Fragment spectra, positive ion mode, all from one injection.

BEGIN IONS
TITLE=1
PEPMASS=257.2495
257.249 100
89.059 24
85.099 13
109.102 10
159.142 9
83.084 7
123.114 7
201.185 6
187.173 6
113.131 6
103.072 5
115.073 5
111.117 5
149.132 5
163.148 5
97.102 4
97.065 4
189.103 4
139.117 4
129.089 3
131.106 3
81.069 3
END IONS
Tentative composition C16H33O2+. Retention 7.5 min.

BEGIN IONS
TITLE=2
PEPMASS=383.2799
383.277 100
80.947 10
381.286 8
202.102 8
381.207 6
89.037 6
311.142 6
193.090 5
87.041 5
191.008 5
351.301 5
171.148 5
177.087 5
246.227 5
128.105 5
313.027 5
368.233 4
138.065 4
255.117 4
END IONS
Tentative composition C22H39O5+. A better scan would help confirm this. Retention 7.3 min.

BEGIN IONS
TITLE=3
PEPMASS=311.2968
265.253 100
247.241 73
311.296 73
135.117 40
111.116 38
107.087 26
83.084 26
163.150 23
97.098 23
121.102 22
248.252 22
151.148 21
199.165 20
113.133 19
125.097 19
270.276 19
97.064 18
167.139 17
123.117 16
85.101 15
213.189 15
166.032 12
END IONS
Likely the lipid FA 18:1 ethyl ester (C20H38O2, [M+H]+). Estimated probability 0.74. Retention 7.5 min.
Peak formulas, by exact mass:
- m/z 85.101 C6H13+
- m/z 97.064 C6H9O+
- m/z 111.116 C8H15+
- m/z 113.133 C8H17+
- m/z 121.102 C9H13+
- m/z 123.117 C9H15+
- m/z 125.097 C8H13O+
- m/z 135.117 C10H15+
- m/z 151.148 C11H19+
- m/z 247.241 C18H31+ loss of C2H8O2
- m/z 265.253 C18H33O+ loss of C2H6O
- m/z 311.296 C20H39O2+ precursor

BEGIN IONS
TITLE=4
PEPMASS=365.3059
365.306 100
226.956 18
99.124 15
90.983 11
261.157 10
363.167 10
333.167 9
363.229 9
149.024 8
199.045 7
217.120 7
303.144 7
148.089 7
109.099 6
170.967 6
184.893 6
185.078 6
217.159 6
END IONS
Tentative composition C23H41O3+. A better scan would help confirm this. Retention 7.5 min.

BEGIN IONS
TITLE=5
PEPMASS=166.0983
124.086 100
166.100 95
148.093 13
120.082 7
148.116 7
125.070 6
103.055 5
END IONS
Low-mass fragments fit 120.082 C8H10N+. Formula candidates: C8H12N3O+, score 0.19. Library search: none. Retention 7.3 min.

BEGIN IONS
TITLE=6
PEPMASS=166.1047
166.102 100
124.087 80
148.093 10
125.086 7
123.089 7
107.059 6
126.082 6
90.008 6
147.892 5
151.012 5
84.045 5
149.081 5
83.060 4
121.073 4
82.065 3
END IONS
Neutral losses: H2O to 148.093. Formula: undetermined. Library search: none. Retention 8.1 min.

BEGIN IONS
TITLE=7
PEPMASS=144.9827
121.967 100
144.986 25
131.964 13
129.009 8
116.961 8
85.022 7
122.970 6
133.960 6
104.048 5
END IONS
Reads as inorganic or metal-containing ion. Estimated probability 0.80. Retention 8.1 min.

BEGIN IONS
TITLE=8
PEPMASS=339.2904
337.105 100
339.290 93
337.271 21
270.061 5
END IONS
Tentative composition C21H39O3+. A better scan would help confirm this. Retention 7.4 min.

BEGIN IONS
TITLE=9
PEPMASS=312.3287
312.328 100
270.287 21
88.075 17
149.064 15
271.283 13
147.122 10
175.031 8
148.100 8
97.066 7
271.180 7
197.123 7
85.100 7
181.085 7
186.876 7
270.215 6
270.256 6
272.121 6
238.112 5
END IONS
Tentative composition C20H42NO+. A better scan would help confirm this. Retention 7.9 min.

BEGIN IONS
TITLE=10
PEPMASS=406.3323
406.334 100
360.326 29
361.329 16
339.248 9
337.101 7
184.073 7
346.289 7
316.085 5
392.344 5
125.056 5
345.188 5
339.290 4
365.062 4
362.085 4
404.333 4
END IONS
Tentative composition C25H44NO3+. Retention 7.6 min.

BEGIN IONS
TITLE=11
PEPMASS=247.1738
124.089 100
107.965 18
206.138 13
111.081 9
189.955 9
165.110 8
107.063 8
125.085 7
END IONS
Possibly a dimer of the ion at 124.089. Formula candidates: C13H27O2S+, score 0.24. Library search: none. Retention 7.9 min.

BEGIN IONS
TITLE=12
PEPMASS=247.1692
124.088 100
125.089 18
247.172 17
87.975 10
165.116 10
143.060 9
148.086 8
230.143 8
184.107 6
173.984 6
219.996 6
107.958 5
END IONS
Tentative composition C16H23O2+. A better scan would help confirm this. Estimated probability 0.87. Retention 8.0 min.

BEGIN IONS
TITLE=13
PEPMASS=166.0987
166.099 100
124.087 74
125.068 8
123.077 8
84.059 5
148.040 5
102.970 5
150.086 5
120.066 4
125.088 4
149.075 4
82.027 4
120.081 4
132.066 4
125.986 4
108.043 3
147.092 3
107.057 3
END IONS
Neutral losses: C2H2O to 124.087. Low-mass fragments fit 120.081 C8H10N+. Formula candidates: C8H12N3O+, score 0.21. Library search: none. Retention 7.7 min.

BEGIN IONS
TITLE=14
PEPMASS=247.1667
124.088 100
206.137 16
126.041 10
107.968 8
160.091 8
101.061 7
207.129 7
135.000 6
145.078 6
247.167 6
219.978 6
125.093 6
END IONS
Composition C12H19N6+; not identified further. A better scan would help confirm this. Estimated probability 0.95. Retention 7.8 min.
Peak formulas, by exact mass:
- m/z 124.088 C6H10N3+
- m/z 247.167 C12H19N6+ precursor

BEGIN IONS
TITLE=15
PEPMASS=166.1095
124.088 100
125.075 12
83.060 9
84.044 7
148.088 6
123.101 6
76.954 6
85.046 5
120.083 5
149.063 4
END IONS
Low-mass fragments fit 83.060 C4H7N2+. Formula candidates: C7H12N5+, score 0.27. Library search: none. Retention 8.1 min.

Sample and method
Sample origin: Homo sapiens
MS platform: impact
Time: day 12
Method: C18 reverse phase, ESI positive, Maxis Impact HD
Material: feces
Clinical group: healthy
Extract: ethanol-water (9:1)
Study: Malawi Legume Study
